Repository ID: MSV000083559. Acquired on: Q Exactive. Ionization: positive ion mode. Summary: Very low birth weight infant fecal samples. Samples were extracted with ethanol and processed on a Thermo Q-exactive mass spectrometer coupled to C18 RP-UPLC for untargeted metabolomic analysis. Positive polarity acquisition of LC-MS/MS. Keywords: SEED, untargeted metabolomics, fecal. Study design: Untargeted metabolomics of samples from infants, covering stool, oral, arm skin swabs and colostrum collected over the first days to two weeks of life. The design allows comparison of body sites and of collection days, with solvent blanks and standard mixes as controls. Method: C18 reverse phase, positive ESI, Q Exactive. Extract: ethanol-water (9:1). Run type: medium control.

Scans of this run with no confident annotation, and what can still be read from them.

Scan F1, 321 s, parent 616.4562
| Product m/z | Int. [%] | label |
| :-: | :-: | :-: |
| 124.9998 | 100 | C2H6O4P+ |
| 89.0598 | 99 | C4H9O2+ |
| 85.1013 | 86 | C6H13+ |
| 71.0859 | 81 | C5H11+ |
| 57.0704 | 73 | C4H9+ |
| 133.0859 | 69 | C6H13O3+ |
| 459.2715 | 66 | C20H44O9P+ |
| 59.0496 | 55 | C3H7O+ |
| 169.0261 | 54 | C4H10O5P+ |
| 117.0910 | 26 | C6H13O2+ |
| 319.1149 | 26 | C10H24O9P+ |
| 599.4292 | 23 | C30H64O9P+ (NH3 lost) |
| 87.0441 | 20 | C4H7O2+ |
| 83.0858 | 17 | C6H11+ |
| 460.2758 | 14 |  |
| 447.3482 | 14 |  |
| 73.0651 | 12 | C4H9O+ |
| 213.0523 | 12 | C6H14O6P+ |
| 255.0135 | 11 |  |
| 57.0340 | 11 | C3H5O+ |
| 237.0031 | 10 |  |
| 99.1170 | 10 | C7H15+ |
| 317.1719 | 10 | C12H30O7P+ |
| 141.1635 | 10 | C10H21+ |
| 115.0754 | 9 | C6H11O2+ |
| 177.1125 | 9 | C8H17O4+ |
| 600.4333 | 9 |  |
| 81.0700 | 9 | C6H9+ |
Result: Ion C30H67NO9P+, likely [M+NH4]+ of C30H63O9P; structure open.

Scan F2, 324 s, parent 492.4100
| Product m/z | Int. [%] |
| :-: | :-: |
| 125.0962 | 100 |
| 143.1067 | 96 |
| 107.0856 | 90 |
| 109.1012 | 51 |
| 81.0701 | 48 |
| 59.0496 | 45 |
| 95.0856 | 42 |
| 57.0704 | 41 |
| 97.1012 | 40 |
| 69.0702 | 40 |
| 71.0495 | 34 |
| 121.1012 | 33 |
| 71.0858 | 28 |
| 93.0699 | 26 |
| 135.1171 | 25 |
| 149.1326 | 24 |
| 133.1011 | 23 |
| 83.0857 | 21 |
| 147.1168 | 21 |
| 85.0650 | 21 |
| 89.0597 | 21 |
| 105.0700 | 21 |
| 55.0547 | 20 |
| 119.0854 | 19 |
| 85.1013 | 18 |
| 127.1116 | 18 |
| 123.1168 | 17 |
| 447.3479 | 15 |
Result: Small ions: 149.1326 C11H17+, 147.1168 C11H15+, 135.1171 C10H15+, 133.1011 C10H13+, 123.1168 C9H15+, 121.1012 C9H13+, 119.0854 C9H11+, 109.1012 C8H13+, 107.0856 C8H11+, 105.0700 C8H9+, 97.1012 C7H13+, 95.0856 C7H11+, 93.0699 C7H9+, 89.0597 C4H9O2+, 85.1013 C6H13+, 83.0857 C6H11+, 81.0701 C6H9+, 71.0858 C5H11+, 71.0495 C4H7O+, 69.0702 C5H9+, 59.0496 C3H7O+, 57.0704 C4H9+, 55.0547 C4H7+.

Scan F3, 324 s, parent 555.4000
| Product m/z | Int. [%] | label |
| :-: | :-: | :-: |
| 89.0598 | 100 |  |
| 71.0859 | 69 | C5H11+ |
| 85.1013 | 63 | C6H13+ |
| 57.0704 | 59 | C4H9+ |
| 124.9998 | 59 | C2H6O4P+ |
| 415.2458 | 47 | C18H40O8P+ |
| 133.0859 | 43 |  |
| 277.0701 | 40 |  |
| 275.0887 | 39 | C8H20O8P+ |
| 169.0262 | 30 | C4H10O5P+ |
| 177.1122 | 19 |  |
| 87.0441 | 19 | C4H7O2+ |
| 83.0856 | 13 | C6H11+ |
| 447.3460 | 11 | C28H47O4+ |
| 278.0736 | 10 |  |
| 59.0497 | 10 | C3H7O+ |
| 73.0287 | 10 | C3H5O2+ |
| 231.0639 | 10 |  |
| 73.0651 | 9 | C4H9O+ |
| 99.1172 | 8 | C7H15+ |
| 249.0753 | 7 |  |
| 98.9843 | 7 | H4O4P+ |
| 416.2495 | 7 |  |
| 97.1012 | 6 | C7H13+ |
| 69.0702 | 6 | C5H9+ |
| 257.0779 | 6 | C8H18O7P+ |
| 81.0700 | 6 | C6H9+ |
| 213.0522 | 6 | C6H14O6P+ |
Result: [M+H]+ of C28H59O8P; a weak lead is bis[2-(2-decoxyethoxy)ethyl] hydrogen phosphate, CCCCCCCCCCOCCOCCOP(=O)(O)OCCOCCOCCCCCCCCCC or something close to it. Class: Organic phosphoric acids and derivatives.
Structure candidates for C28H59O8P [M+H]+, most likely first: bis[2-(2-decoxyethoxy)ethyl] hydrogen phosphate, CCCCCCCCCCOCCOCCOP(=O)(O)OCCOCCOCCCCCCCCCC 0.42; CCCCCCCCCCCCCCCCCCCCOCCOCCOCCOCCOP(=O)(O)O 0.06; something else 0.52

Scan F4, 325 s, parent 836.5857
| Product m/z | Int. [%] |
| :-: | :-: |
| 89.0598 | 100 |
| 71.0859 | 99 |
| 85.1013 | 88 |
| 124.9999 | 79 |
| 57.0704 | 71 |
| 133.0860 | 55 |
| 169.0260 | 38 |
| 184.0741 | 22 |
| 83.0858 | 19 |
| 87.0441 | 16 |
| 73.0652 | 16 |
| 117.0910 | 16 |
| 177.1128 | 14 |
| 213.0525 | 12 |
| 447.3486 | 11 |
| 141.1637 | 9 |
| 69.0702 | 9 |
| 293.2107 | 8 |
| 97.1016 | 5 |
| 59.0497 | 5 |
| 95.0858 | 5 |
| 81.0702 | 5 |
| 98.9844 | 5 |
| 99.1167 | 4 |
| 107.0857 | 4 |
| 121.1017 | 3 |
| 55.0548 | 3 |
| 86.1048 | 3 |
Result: Small ions: 141.1637 C10H21+, 97.1016 C7H13+, 89.0598 C4H9O2+, 87.0441 C4H7O2+, 85.1013 C6H13+, 83.0858 C6H11+, 73.0652 C4H9O+, 71.0859 C5H11+, 69.0702 C5H9+, 59.0497 C3H7O+, 57.0704 C4H9+.

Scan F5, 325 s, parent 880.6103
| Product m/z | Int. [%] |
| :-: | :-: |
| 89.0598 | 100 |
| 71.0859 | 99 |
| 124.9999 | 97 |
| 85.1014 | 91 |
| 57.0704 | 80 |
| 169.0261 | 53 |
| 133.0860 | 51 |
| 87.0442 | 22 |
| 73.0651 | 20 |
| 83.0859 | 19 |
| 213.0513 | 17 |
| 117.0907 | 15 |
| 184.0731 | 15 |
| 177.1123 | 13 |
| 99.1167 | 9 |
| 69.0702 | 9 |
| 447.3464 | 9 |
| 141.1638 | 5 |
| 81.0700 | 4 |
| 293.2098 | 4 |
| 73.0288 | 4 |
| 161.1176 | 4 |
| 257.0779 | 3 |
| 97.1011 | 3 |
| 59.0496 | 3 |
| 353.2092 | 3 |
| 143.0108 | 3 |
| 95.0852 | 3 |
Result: Small ions: 141.1638 C10H21+, 99.1167 C7H15+, 89.0598 C4H9O2+, 87.0442 C4H7O2+, 85.1014 C6H13+, 83.0859 C6H11+, 73.0651 C4H9O+, 71.0859 C5H11+, 69.0702 C5H9+, 57.0704 C4H9+.

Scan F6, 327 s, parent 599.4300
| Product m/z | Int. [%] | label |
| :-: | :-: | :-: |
| 124.9999 | 100 | C2H6O4P+ |
| 89.0598 | 92 | C4H9O2+ |
| 85.1013 | 85 | C6H13+ |
| 71.0859 | 79 | C5H11+ |
| 57.0704 | 76 | C4H9+ |
| 133.0859 | 54 | C6H13O3+ |
| 169.0263 | 47 | C4H10O5P+ |
| 59.0496 | 34 | C3H7O+ |
| 87.0441 | 31 | C4H7O2+ |
| 459.2714 | 31 | C20H44O9P+ |
| 319.1154 | 21 | C10H24O9P+ |
| 117.0910 | 16 | C6H13O2+ |
| 101.0600 | 15 | C5H9O2+ |
| 447.3451 | 15 | C28H47O4+ |
| 177.1126 | 14 | C8H17O4+ |
| 83.0857 | 13 | C6H11+ |
| 73.0288 | 12 | C3H5O2+ |
| 213.0524 | 12 | C6H14O6P+ |
| 275.0887 | 10 | C8H20O8P+ |
| 81.0702 | 9 | C6H9+ |
| 98.9844 | 9 | H4O4P+ |
| 415.2451 | 9 | C18H40O8P+ |
| 73.0651 | 9 | C4H9O+ |
| 97.1012 | 8 | C7H13+ |
| 69.0702 | 8 | C5H9+ |
| 55.0547 | 8 | C4H7+ |
| 99.1168 | 7 | C7H15+ |
| 115.0754 | 7 | C6H11O2+ |
Result: Ion C30H64O9P+, likely [M+H]+ of C30H63O9P; structure open.

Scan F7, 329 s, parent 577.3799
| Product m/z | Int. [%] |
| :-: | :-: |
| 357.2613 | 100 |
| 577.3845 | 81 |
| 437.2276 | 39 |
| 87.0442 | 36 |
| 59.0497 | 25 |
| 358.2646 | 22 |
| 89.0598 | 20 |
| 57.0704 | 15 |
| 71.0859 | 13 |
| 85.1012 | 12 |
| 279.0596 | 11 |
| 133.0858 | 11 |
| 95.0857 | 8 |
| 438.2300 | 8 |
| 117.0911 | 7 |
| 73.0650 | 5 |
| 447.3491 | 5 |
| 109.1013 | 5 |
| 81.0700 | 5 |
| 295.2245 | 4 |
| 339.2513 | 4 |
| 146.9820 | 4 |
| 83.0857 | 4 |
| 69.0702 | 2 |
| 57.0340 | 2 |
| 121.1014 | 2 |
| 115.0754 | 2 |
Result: Small ions: 95.0857 C7H11+, 89.0598 C4H9O2+, 87.0442 C4H7O2+, 85.1012 C6H13+, 71.0859 C5H11+, 59.0497 C3H7O+, 57.0704 C4H9+.

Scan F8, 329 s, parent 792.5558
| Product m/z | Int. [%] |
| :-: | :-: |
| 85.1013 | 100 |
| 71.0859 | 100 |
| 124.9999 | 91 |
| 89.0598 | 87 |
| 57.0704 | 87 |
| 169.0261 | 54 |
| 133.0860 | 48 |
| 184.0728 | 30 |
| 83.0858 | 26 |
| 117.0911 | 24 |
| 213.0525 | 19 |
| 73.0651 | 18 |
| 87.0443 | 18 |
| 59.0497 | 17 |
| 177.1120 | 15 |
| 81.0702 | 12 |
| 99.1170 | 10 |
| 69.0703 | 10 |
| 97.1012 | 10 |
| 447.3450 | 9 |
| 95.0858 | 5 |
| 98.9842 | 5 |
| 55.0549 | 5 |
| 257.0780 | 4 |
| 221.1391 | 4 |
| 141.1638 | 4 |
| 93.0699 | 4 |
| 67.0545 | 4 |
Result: Small ions: 99.1170 C7H15+, 97.1012 C7H13+, 95.0858 C7H11+, 89.0598 C4H9O2+, 87.0443 C4H7O2+, 85.1013 C6H13+, 83.0858 C6H11+, 81.0702 C6H9+, 73.0651 C4H9O+, 71.0859 C5H11+, 69.0703 C5H9+, 59.0497 C3H7O+, 57.0704 C4H9+.

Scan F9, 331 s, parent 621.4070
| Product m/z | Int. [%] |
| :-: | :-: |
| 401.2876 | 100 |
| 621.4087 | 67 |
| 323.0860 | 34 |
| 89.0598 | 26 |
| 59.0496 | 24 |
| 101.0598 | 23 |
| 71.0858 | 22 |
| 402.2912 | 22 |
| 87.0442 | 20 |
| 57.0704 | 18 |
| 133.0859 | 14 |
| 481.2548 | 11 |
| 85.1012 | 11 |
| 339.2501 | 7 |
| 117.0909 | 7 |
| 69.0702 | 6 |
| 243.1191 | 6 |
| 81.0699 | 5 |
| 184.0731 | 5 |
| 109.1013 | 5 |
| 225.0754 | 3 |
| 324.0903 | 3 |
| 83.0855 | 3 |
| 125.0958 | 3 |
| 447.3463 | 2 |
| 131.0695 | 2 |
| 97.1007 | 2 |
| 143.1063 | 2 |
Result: Small ions: 109.1013 C8H13+, 89.0598 C4H9O2+, 87.0442 C4H7O2+, 85.1012 C6H13+, 81.0699 C6H9+, 71.0858 C5H11+, 69.0702 C5H9+, 59.0496 C3H7O+, 57.0704 C4H9+.

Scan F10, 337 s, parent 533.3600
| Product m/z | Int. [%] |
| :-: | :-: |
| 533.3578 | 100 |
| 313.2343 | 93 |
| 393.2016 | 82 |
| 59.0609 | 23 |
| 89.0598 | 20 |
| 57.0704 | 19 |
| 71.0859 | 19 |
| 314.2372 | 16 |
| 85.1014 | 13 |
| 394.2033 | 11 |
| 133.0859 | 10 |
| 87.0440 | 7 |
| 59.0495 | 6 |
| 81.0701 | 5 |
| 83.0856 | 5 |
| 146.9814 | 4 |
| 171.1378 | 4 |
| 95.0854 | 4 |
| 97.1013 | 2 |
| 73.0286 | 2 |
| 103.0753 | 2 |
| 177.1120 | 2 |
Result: Small ions: 89.0598 C4H9O2+, 87.0440 C4H7O2+, 85.1014 C6H13+, 83.0856 C6H11+, 81.0701 C6H9+, 71.0859 C5H11+, 59.0609 C2H7N2+, 59.0495 C3H7O+, 57.0704 C4H9+.

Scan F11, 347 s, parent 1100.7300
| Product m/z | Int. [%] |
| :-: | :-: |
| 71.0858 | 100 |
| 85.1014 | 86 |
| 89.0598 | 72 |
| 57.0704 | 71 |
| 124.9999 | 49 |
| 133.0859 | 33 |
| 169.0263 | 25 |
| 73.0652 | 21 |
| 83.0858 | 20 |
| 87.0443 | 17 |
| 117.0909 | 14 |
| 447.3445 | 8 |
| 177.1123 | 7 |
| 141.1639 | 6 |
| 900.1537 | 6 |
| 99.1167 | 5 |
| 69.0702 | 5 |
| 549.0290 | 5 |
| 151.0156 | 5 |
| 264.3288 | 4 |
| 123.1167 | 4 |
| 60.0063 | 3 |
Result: Small ions: 141.1639 C10H21+, 99.1167 C7H15+, 89.0598 C4H9O2+, 87.0443 C4H7O2+, 85.1014 C6H13+, 83.0858 C6H11+, 73.0652 C4H9O+, 71.0858 C5H11+, 57.0704 C4H9+.

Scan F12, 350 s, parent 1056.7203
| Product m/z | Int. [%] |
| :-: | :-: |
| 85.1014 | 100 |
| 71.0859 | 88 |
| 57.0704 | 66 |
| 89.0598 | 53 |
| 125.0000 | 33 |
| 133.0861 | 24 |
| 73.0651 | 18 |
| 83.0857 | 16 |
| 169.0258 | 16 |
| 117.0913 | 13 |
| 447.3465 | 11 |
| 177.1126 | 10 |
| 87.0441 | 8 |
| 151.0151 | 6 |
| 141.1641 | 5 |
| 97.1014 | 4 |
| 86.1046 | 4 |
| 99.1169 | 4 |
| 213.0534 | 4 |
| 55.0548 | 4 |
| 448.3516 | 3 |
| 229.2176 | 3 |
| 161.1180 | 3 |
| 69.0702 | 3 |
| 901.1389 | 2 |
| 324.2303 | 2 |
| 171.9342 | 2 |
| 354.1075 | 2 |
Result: Small ions: 89.0598 C4H9O2+, 87.0441 C4H7O2+, 85.1014 C6H13+, 83.0857 C6H11+, 73.0651 C4H9O+, 71.0859 C5H11+, 57.0704 C4H9+.

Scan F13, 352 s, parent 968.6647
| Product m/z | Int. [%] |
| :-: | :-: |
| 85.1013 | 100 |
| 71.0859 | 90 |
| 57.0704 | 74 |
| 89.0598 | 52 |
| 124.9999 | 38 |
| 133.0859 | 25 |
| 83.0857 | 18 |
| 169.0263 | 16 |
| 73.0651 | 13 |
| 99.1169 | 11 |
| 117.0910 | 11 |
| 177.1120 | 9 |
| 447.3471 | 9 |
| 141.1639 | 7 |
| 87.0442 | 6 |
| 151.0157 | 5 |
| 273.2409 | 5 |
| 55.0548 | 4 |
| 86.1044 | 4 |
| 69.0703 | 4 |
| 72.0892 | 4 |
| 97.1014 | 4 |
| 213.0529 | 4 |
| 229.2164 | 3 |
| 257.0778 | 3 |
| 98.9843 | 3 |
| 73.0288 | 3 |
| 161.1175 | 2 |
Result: Small ions: 141.1639 C10H21+, 99.1169 C7H15+, 89.0598 C4H9O2+, 87.0442 C4H7O2+, 85.1013 C6H13+, 83.0857 C6H11+, 73.0651 C4H9O+, 71.0859 C5H11+, 57.0704 C4H9+.

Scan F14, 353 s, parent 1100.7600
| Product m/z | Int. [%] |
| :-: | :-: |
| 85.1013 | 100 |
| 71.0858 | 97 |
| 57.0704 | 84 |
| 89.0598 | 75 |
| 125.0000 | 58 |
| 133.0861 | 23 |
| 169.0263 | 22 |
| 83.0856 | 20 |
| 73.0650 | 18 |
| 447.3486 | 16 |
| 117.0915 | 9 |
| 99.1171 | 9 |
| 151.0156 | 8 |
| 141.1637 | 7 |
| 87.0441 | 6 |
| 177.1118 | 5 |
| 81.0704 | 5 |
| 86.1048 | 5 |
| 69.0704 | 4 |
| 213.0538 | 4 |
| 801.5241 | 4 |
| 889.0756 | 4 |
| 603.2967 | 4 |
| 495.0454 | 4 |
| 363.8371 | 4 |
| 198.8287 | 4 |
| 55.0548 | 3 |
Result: Small ions: 141.1637 C10H21+, 117.0915 C6H13O2+, 99.1171 C7H15+, 89.0598 C4H9O2+, 87.0441 C4H7O2+, 85.1013 C6H13+, 83.0856 C6H11+, 81.0704 C6H9+, 71.0858 C5H11+, 57.0704 C4H9+.

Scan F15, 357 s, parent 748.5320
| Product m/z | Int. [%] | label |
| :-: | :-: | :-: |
| 85.1013 | 100 | C6H13+ |
| 71.0859 | 90 | C5H11+ |
| 57.0704 | 77 | C4H9+ |
| 89.0598 | 44 | C4H9O2+ |
| 124.9998 | 30 | C2H6O4P+ |
| 133.0859 | 20 | C6H13O3+ |
| 169.0263 | 18 | C4H10O5P+ |
| 83.0857 | 17 | C6H11+ |
| 99.1168 | 9 | C7H15+ |
| 117.0911 | 8 | C6H13O2+ |
| 177.1119 | 7 | C8H17O4+ |
| 59.0496 | 7 | C3H7O+ |
| 141.1638 | 7 | C10H21+ |
| 229.2163 | 7 | C14H29O2+ |
| 73.0650 | 6 | C4H9O+ |
| 447.3456 | 6 |  |
| 86.1047 | 6 |  |
| 187.0370 | 5 | C4H12O6P+ |
| 213.0526 | 5 | C6H14O6P+ |
| 731.5154 | 5 |  |
| 98.9841 | 5 | H4O4P+ |
| 87.0440 | 4 |  |
| 69.0702 | 4 |  |
| 55.0548 | 4 |  |
| 273.2413 | 4 |  |
| 72.0892 | 4 |  |
| 257.0780 | 4 |  |
| 327.1925 | 4 |  |
Result: [M+NH4]+ of C36H75O12P; probably CCCCCCCCCCOCCOCCOCCOCCOP(=O)(O)OCCOCCOCCOCCOCCCCCCCCCC or a near isomer.
Structure candidates for C36H75O12P [M+NH4]+, most likely first: CCCCCCCCCCOCCOCCOCCOCCOP(=O)(O)OCCOCCOCCOCCOCCCCCCCCCC 0.72; something else 0.28

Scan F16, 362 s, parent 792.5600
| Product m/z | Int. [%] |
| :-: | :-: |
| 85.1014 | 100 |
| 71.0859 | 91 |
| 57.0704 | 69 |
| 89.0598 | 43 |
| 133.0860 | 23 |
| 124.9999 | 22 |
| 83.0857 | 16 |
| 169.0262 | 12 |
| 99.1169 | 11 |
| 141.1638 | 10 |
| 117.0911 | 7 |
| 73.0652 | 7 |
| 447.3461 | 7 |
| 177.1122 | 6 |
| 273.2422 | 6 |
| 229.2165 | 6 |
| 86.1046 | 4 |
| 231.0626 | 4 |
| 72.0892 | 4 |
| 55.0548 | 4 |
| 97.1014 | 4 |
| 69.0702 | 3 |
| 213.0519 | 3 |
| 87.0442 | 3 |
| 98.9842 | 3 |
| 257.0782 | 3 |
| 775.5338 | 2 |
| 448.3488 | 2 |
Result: Small ions: 141.1638 C10H21+, 99.1169 C7H15+, 89.0598 C4H9O2+, 85.1014 C6H13+, 83.0857 C6H11+, 73.0652 C4H9O+, 71.0859 C5H11+, 57.0704 C4H9+.

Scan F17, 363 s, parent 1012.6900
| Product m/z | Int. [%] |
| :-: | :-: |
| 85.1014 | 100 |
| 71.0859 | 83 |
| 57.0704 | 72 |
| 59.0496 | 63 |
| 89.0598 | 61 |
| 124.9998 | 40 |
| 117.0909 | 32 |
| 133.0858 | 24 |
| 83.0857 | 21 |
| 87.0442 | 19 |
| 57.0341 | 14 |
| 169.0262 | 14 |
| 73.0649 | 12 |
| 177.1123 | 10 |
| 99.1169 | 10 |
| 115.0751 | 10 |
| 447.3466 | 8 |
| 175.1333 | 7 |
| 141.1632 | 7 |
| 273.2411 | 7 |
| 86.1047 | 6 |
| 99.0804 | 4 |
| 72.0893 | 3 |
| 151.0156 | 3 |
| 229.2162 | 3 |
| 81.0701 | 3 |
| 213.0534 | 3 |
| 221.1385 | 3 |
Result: Small ions: 141.1632 C10H21+, 99.1169 C7H15+, 89.0598 C4H9O2+, 87.0442 C4H7O2+, 85.1014 C6H13+, 83.0857 C6H11+, 71.0859 C5H11+, 59.0496 C3H7O+, 57.0704 C4H9+, 57.0341 C3H5O+.

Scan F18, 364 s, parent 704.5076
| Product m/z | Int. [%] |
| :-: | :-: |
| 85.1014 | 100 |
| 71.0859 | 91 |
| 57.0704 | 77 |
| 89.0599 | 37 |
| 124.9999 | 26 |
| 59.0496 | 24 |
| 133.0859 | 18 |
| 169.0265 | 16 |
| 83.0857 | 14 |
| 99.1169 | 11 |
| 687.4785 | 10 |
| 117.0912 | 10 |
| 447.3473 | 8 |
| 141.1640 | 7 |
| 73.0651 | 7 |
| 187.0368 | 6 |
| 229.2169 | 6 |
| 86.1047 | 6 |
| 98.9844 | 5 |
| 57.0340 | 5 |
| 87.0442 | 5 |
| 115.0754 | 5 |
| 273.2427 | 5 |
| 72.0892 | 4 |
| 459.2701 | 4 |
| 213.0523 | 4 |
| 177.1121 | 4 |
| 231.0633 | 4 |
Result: Ranked ion formulas (unconfirmed): C39H71NNaO8+ 0.12. Losses from the precursor: NH3 to 687.4785. Small ions: 141.1640 C10H21+, 99.1169 C7H15+, 89.0599 C4H9O2+, 85.1014 C6H13+, 83.0857 C6H11+, 73.0651 C4H9O+, 71.0859 C5H11+, 59.0496 C3H7O+, 57.0704 C4H9+.

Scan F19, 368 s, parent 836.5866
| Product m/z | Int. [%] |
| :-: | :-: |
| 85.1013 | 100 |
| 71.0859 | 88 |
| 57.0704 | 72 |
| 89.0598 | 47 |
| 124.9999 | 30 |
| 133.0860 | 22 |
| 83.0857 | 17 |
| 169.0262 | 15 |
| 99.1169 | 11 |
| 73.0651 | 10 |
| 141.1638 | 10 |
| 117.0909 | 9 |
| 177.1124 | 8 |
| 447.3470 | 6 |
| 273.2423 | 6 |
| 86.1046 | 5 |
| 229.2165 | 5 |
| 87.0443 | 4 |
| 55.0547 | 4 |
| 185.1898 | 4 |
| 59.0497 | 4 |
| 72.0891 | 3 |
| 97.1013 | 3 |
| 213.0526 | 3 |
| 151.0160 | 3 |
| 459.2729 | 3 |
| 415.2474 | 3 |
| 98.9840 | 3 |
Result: Small ions: 141.1638 C10H21+, 99.1169 C7H15+, 89.0598 C4H9O2+, 85.1013 C6H13+, 83.0857 C6H11+, 73.0651 C4H9O+, 71.0859 C5H11+, 57.0704 C4H9+.
